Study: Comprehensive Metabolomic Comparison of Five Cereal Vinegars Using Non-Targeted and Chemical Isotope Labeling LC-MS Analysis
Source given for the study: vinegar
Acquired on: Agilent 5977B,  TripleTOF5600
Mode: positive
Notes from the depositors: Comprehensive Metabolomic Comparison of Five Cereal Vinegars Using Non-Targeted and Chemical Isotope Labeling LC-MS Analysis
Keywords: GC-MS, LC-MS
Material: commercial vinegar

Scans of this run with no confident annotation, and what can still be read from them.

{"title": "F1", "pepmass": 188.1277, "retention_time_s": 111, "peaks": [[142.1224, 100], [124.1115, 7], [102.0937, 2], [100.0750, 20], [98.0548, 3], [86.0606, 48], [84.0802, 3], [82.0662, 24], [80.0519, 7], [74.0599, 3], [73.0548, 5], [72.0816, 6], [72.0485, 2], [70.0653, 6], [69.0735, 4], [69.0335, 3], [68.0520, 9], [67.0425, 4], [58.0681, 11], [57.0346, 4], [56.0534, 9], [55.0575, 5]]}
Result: Likely 4-methyl-2-(2-oxopropylamino)pentanoic acid, CC(=O)CNC(CC(C)C)C(=O)O or a close isomer (C9H17NO3, [M+H]+). Class: Carboxylic acids and derivatives. Confidence 0.74.
Possible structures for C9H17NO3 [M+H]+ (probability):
  0.74 4-methyl-2-(2-oxopropylamino)pentanoic acid, CC(=O)CNC(CC(C)C)C(=O)O
  0.06 CC(C)CC(NC(C)C=O)C(=O)O
  0.20 something else
Fragment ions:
  70.0653 C4H8N+
  72.0816 C4H10N+
  82.0662 C5H8N+
  86.0606 C4H8NO+
  100.0750 C5H10NO+ (loss of C4H8O2)
  124.1115 C8H14N+ (loss of CH2O2 + H2O)
  142.1224 C8H16NO+ (loss of CH2O2)

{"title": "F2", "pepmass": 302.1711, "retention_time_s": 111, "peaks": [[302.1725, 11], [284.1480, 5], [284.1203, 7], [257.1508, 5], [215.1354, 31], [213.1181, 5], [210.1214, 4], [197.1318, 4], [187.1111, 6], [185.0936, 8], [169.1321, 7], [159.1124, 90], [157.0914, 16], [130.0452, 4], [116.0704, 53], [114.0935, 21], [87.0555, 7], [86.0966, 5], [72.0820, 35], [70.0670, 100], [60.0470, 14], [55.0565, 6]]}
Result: C13H24N3O5+; most likely C13H23N3O5 as [M+H]+. No structure assigned.

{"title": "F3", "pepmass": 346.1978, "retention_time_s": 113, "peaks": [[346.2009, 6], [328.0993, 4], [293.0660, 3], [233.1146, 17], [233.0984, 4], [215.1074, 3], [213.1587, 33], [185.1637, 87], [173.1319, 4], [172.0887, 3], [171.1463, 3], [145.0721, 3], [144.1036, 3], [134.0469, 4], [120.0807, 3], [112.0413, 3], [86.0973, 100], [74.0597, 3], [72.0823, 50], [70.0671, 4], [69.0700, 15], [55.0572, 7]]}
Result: C15H28N3O6+; most likely C15H27N3O6 as [M+H]+. No structure assigned. Class: Polypeptides. Confidence 0.94.
Possible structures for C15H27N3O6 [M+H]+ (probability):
  0.30 Leu-Val-Asp, CC(C)CC(N)C(=O)NC(C(=O)NC(CC(=O)O)C(=O)O)C(C)C
  0.10 Ile-Val-Asp, CCC(C)C(N)C(=O)NC(C(=O)NC(CC(=O)O)C(=O)O)C(C)C
  0.60 something else
Fragment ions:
  69.0700 C5H9+
  86.0973 C5H12N+
  213.1587 C11H21N2O2+
  233.1146 C9H17N2O5+
  346.2009 C15H28N3O6+ (precursor)

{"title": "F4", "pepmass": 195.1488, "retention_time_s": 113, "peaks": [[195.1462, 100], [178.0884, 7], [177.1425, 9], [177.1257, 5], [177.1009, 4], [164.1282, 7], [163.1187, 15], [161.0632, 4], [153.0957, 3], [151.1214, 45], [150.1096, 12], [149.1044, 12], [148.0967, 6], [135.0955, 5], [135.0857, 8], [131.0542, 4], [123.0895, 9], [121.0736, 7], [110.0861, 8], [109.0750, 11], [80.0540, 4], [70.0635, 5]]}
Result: No formula scored well. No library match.

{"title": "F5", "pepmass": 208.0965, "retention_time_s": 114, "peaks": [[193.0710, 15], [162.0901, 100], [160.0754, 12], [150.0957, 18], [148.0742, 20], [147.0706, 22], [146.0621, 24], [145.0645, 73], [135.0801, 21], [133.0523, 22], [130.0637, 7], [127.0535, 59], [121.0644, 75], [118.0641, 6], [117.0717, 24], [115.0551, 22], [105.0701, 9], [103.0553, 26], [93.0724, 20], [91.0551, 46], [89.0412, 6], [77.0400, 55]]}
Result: C11H14NO3+; most likely C11H13NO3 as [M+H]+. No structure assigned. Confidence 0.97.
Fragment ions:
  91.0551 C7H7+
  103.0553 C8H7+
  105.0701 C8H9+
  115.0551 C9H7+ (loss of C2H7NO3)
  121.0644 C8H9O+ (loss of C3H5NO2)
  127.0535 C10H7+ (loss of CH7NO3)
  133.0523 C8H7NO+•
  135.0801 C9H11O+ (loss of C2H3NO2)
  145.0645 C10H9O+ (loss of CH5NO2)
  160.0754 C10H10NO+ (loss of CH4O2)

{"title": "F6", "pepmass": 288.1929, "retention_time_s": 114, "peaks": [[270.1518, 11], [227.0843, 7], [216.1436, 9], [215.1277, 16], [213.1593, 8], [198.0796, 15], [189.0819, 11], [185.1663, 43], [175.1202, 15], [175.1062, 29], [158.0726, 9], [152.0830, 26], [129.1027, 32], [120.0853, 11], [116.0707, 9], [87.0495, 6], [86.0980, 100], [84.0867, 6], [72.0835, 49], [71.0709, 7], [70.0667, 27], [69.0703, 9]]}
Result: Ion formula probably C13H26N3O4+. This scan alone may not settle the call. Some main peaks are unassigned, so the spectrum may be mixed.

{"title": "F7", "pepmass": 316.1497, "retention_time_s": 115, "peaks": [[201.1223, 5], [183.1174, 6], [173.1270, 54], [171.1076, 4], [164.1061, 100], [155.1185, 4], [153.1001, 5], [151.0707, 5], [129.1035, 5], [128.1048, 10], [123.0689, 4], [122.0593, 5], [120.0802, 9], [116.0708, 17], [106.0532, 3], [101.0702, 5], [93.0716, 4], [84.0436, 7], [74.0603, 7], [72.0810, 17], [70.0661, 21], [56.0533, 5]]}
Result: Ion formula probably C13H22N3O6+. This scan alone may not settle the call.

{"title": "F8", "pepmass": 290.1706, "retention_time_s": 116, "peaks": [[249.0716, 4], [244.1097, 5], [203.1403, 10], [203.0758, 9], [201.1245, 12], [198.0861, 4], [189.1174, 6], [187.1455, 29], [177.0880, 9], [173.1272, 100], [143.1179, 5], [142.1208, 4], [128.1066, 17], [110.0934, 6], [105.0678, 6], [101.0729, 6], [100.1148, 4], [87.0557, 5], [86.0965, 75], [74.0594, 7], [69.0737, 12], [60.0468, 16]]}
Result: By mass alone: 86.0965 C5H12N+, 74.0594 C3H8NO+. Often a marker: 86.0965 (leucine or isoleucine immonium); isomers are possible. No formula scored well. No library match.
